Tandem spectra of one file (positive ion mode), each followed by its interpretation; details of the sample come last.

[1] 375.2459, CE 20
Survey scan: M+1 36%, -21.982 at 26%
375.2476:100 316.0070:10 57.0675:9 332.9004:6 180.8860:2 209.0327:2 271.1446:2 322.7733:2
Tentative composition C21H36NaO4+. This ion alone may not settle the call. RT = 24.3 min

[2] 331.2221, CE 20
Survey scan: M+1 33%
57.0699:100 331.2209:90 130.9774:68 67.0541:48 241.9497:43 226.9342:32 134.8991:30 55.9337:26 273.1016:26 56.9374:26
By mass alone: 67.0541 C5H7+, 57.0699 C4H9+. Formula: undetermined. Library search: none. RT = 24.2 min

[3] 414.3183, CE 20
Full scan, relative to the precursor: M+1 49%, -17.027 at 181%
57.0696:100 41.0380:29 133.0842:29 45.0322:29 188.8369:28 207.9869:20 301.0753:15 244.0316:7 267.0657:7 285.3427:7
By mass alone: 57.0696 C4H9+, 41.0380 C3H5+. Candidate ion formulas, none certain: C23H44NO5+ (31% of fragment height). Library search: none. RT = 24.3 min

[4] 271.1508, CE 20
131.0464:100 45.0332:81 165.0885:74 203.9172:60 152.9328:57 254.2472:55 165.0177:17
By mass alone: 45.0332 C2H5O+. Candidate ion formulas, none certain: C8H24N4O4P+ (51% of fragment height). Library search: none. The spectrum may be mixed. RT = 24.3 min

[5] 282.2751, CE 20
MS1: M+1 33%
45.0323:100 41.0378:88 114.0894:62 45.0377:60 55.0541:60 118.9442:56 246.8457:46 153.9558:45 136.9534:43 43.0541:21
By mass alone: 55.0541 C4H7+, 43.0541 C3H7+, 41.0378 C3H5+. Formula: undetermined. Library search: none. RT = 24.3 min

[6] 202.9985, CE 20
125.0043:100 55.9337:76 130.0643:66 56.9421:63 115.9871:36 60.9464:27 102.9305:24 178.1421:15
Reads as inorganic or metal-containing ion. A better scan would help confirm this. Estimated probability 0.78. RT = 24.2 min

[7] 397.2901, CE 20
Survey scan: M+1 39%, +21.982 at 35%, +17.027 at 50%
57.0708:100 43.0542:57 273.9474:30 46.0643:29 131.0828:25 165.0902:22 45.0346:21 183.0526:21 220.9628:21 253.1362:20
By mass alone: 165.0902 C10H13O2+, 46.0643 C2H8N+, 43.0542 C3H7+. Formula: undetermined. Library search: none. RT = 24.3 min

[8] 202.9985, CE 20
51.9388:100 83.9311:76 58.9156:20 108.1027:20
Reads as inorganic or metal-containing ion. Estimated probability 0.65. RT = 24.2 min

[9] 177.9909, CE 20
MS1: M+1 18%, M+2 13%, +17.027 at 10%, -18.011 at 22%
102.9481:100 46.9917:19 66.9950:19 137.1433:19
Reads as inorganic or metal-containing ion. A better scan would help confirm this. Estimated probability 0.78. RT = 24.3 min

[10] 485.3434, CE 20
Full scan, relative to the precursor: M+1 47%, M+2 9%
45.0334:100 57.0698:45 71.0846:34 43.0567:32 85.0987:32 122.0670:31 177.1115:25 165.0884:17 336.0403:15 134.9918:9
By mass alone: 71.0846 C5H11+, 57.0698 C4H9+, 45.0334 C2H5O+. Candidate ion formulas, none certain: C27H49O7+ (37% of fragment height). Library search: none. RT = 24.3 min

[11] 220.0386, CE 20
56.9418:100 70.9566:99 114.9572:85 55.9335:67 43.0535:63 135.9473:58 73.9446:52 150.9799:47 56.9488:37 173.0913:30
Reads as inorganic or metal-containing ion. Estimated probability 0.65. RT = 24.3 min

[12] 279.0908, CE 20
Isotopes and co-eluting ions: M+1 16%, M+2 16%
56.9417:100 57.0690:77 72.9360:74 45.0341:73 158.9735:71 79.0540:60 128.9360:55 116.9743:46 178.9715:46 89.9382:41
By mass alone: 79.0540 C6H7+, 57.0690 C4H9+. Formula: undetermined. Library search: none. RT = 24.2 min

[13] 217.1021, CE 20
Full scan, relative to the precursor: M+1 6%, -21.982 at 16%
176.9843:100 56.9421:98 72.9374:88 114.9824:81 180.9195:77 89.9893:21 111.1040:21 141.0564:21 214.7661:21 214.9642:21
Reads as inorganic or metal-containing ion. A better scan would help confirm this. Estimated probability 0.78. RT = 24.3 min

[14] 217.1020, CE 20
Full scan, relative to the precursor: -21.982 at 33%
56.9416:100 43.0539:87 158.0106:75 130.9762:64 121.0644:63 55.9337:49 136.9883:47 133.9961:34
Reads as inorganic or metal-containing ion. A better scan would help confirm this. Estimated probability 0.78. RT = 24.3 min

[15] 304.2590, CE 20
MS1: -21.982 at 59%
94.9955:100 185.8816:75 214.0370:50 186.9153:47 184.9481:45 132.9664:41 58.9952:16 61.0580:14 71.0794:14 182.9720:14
Tentative composition C18H35NNaO+. This ion alone may not settle the call. Much of the strong signal is not assigned to this ion. RT = 24.3 min

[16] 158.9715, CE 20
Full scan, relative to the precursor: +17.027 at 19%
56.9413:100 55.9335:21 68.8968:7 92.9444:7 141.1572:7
Reads as inorganic or metal-containing ion. Estimated probability 0.65. RT = 24.3 min

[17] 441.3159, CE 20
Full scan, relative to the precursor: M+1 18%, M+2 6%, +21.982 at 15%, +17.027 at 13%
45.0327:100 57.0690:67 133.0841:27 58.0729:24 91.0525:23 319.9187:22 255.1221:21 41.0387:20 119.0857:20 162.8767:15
By mass alone: 57.0690 C4H9+, 45.0327 C2H5O+, 41.0387 C3H5+. Candidate ion formulas, none certain: C25H45O6+ (36% of fragment height). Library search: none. RT = 24.2 min

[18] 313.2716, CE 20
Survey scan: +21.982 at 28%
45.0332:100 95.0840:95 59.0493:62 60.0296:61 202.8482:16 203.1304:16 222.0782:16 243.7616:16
By mass alone: 59.0493 C3H7O+, 45.0332 C2H5O+. Formula: undetermined. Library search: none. RT = 24.2 min

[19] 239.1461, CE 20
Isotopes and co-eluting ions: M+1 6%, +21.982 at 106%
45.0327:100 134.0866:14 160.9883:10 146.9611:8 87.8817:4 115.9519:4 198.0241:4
C10H23O6+; most likely C10H22O6 as [M+H]+. No structure assigned. A better scan would help confirm this. Estimated probability 0.92. RT = 24.3 min.
Peak formulas, by exact mass: 45.0327 C2H5O+
Structure candidates for C10H22O6 [M+H]+, most likely first: 0.27 pentaethylene glycol, OCCOCCOCCOCCOCCO; 0.73 other

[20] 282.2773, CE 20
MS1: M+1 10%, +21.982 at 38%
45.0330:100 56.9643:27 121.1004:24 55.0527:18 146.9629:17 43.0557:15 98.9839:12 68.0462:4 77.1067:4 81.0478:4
The ion is C18H36NO+. A better scan would help confirm this. Estimated probability 0.90. RT = 24.3 min.
Peak formulas, by exact mass: 45.0330 C2H5O+; 121.1004 C9H13+

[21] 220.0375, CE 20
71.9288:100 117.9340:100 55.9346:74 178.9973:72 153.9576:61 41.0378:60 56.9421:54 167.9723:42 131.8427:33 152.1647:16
Reads as inorganic or metal-containing ion. Estimated probability 0.65. RT = 24.3 min

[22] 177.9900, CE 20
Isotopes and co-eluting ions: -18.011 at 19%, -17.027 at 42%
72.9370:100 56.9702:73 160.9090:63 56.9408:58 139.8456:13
Reads as inorganic or metal-containing ion. Estimated probability 0.65. RT = 24.2 min

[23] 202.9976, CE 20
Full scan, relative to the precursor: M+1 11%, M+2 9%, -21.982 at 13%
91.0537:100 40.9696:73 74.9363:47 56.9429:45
Reads as inorganic or metal-containing ion. Estimated probability 0.65. RT = 24.3 min

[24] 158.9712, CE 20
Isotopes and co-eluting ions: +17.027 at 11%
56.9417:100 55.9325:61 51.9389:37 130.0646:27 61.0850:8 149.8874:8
Reads as inorganic or metal-containing ion. Estimated probability 0.65. RT = 24.3 min

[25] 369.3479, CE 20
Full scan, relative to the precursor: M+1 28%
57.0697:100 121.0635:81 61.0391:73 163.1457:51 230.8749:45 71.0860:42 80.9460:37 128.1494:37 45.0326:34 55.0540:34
Tentative composition C27H45+. Much of the strong signal is not assigned to this ion. RT = 24.3 min

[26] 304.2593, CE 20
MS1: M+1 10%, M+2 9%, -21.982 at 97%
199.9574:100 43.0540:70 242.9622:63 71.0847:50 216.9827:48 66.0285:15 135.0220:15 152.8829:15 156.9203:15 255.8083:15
Tentative composition C18H35NNaO+. This ion alone may not settle the call. Much of the strong signal is not assigned to this ion. RT = 24.3 min

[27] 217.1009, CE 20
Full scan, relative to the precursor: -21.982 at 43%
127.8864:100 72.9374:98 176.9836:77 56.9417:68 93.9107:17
Reads as inorganic or metal-containing ion. A better scan would help confirm this. Estimated probability 0.78. RT = 24.3 min

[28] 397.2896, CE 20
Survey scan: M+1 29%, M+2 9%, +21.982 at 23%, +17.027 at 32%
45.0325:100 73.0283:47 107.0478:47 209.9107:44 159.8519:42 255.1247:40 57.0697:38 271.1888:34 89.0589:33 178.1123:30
By mass alone: 89.0589 C4H9O2+, 73.0283 C3H5O2+, 57.0697 C4H9+. Formula: undetermined. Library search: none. RT = 24.4 min

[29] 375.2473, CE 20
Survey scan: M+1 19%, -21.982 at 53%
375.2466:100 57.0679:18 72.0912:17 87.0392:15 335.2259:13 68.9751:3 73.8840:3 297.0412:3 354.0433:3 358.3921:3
Tentative composition C21H36NaO4+. This ion alone may not settle the call. RT = 24.3 min

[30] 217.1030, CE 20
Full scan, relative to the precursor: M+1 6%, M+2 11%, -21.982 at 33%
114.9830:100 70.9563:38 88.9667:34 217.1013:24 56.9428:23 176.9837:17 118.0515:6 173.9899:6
Reads as inorganic or metal-containing ion. A better scan would help confirm this. Estimated probability 0.78. RT = 24.2 min

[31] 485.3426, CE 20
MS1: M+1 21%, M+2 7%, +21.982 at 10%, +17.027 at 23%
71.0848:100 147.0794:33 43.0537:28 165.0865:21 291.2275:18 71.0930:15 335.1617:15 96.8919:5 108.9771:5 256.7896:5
By mass alone: 71.0848 C5H11+, 43.0537 C3H7+. Candidate ion formulas, none certain: C27H49O7+ (36% of fragment height). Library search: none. RT = 24.3 min

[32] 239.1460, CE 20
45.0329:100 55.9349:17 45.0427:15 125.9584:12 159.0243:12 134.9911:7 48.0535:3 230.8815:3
By mass alone: 45.0329 C2H5O+. Formula: undetermined. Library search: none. The spectrum may be mixed. RT = 24.3 min

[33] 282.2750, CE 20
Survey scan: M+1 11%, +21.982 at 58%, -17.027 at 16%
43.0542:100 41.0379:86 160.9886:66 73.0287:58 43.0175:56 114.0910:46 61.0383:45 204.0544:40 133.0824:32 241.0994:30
By mass alone: 43.0542 C3H7+, 43.0175 C2H3O+, 41.0379 C3H5+. Formula: undetermined. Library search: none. RT = 24.3 min

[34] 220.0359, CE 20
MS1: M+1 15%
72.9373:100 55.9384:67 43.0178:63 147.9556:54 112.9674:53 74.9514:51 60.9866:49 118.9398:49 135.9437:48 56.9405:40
Reads as inorganic or metal-containing ion. Estimated probability 0.65. RT = 24.3 min

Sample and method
Organism: Homo sapiens
Mass spectrometer: Bruker TIMS tof MS
Material: urine
Extract: FASP residue (concentrate)
Sample: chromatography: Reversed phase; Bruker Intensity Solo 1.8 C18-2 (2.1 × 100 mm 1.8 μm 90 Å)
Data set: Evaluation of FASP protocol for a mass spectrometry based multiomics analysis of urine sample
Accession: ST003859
